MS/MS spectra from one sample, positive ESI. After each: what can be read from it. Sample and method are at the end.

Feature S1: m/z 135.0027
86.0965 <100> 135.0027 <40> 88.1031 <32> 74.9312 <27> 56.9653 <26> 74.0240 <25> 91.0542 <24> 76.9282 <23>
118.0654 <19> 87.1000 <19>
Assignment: No annotation. Observed at 0.5 min.

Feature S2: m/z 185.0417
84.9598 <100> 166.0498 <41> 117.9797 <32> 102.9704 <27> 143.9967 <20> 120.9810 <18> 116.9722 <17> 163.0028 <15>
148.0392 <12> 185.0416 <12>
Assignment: Ion formula C6H10NaO5+; adduct and structure open. This ion alone may not settle the call. Much of the strong signal is not assigned to this ion. Observed at 0.4 min.

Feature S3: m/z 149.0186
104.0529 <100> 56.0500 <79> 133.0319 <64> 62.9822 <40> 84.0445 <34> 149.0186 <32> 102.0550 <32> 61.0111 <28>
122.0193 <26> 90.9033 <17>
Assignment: No annotation. Observed at 0.4 min.

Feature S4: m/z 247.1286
72.0811 <100> [C4H10N+ valine immonium] 118.0863 <83> [C5H12NO2+ (piece *NC(C(=O)O)C(C)C)] 84.0445 <42> [C4H6NO+] 184.0970 <27> [C9H14NO3+] 130.0499 <19> [C5H8NO3+ (piece *C(=O)CCC(N)C(=O)O)] 247.1290 <17> [C10H19N2O5+ precursor] 230.1023 <17> [C10H16NO5+] 156.1021 <6> [C8H14NO2+]
84.0809 <4> [C5H10N+] 86.0965 <3>
Assignment: Likely gamma-glutamylvaline, CC(C)C(NC(=O)CCC(N)C(=O)O)C(=O)O (C10H18N2O5, [M+H]+). Class: Carboxylic acids and derivatives. (p = 0.71). Observed at 0.4 min.
Possible structures for C10H18N2O5 [M+H]+ (probability): gamma-glutamylvaline, CC(C)C(NC(=O)CCC(N)C(=O)O)C(=O)O, p=0.71; 2-amino-5-[[(1S)-1-carboxybutyl]amino]-5-oxopentanoic acid, CCCC(NC(=O)CCC(N)C(=O)O)C(=O)O, p=0.04; not listed, p=0.25

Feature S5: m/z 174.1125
128.1070 <100> [C7H14NO+] 70.0655 <31> [C4H8N+] 151.9377 <29> 86.0965 <26> [C5H12N+] 116.0707 <25> [C5H10NO2+] 60.0561 <22> 60.0812 <14> [C3H10N+] 72.0447 <12> [C3H6NO+]
174.1119 <10> [C8H16NO3+ precursor] 118.0498 <10> [C4H8NO3+]
Assignment: Tentatively CC(=O)CC(C)NC(C)C(=O)O (C8H15NO3, [M+H]+). Class: Carboxylic acids and derivatives. (p = 0.56). Observed at 0.4 min.
Possible structures for C8H15NO3 [M+H]+ (probability): CC(=O)CC(C)NC(C)C(=O)O, p=0.56; N-acetyl-l-leucine, CC(=O)NC(CC(C)C)C(=O)O, p=0.07; not listed, p=0.37

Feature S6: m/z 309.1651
292.1176 <100> 120.0808 <99> [C8H10N+] 132.0809 <83> [C9H10N+] 264.1229 <81> 166.0864 <70> [C9H12NO2+] 128.0708 <45> [C6H10NO2+] 84.0809 <37> [C5H10N+] 130.0500 <36> [C5H8NO3+]
178.0865 <34> [C10H12NO2+] 97.0284 <33> [C5H5O2+]
Assignment: Ion C12H25N2O7+, likely [M+H]+ of C12H24N2O7; structure open. This scan alone may not settle the call. (p = 0.89). Observed at 0.4 min.
Possible structures for C12H24N2O7 [M+H]+ (probability): fructosyl-lysine, NC(CCCCNCC(=O)C(O)C(O)C(O)CO)C(=O)O, p=0.28; NCCCCC(NCC1(O)OC(CO)C(O)C1O)C(=O)O, p=0.04; NCCCCC(NCC(=O)C(O)C(O)C(O)CO)C(=O)O, p=0.04; not listed, p=0.64

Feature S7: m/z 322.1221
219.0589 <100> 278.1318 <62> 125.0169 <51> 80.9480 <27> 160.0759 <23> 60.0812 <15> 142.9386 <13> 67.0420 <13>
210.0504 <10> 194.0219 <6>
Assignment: Ranked ion formulas (unconfirmed): C15H20N3O3S+, score 0.65. The first would be C15H19N3O3S as [M+H]+. If C15H20N3O3S+: peaks explained: 278.1318 C14H20N3OS+, 219.0589 C11H11N2OS+, 160.0759 C10H10NO+, 125.0169 C5H5N2S+, 60.0812 C3H10N+. Mass differences fit CO2 to 278.1318. Observed at 0.5 min.

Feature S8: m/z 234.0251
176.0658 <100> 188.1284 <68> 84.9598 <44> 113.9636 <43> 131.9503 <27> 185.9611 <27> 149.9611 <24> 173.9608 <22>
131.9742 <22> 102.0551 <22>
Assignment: Best ion formula, uncertain: C4H10N3NaO5P+. The call may need more than this one scan. Much of the strong signal is not assigned to this ion. Observed at 0.4 min.
